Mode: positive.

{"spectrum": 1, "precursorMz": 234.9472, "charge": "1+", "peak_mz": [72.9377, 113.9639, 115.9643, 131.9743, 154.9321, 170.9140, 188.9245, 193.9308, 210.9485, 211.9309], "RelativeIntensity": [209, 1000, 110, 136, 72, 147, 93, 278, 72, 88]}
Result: Reads as inorganic or metal-containing ion. tR 38 s.

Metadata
Organism or sample type: Mus musculus
MS platform: Q Exactive
Preparation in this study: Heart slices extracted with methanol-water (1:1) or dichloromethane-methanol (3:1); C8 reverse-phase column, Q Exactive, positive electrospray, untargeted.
Latitude and longitude as deposited: 35.19 N, 97.44 W
Material: heart slices
Method: C8 column, positive mode, Q Exactive
Extract: methanol-water (1:1)
Project: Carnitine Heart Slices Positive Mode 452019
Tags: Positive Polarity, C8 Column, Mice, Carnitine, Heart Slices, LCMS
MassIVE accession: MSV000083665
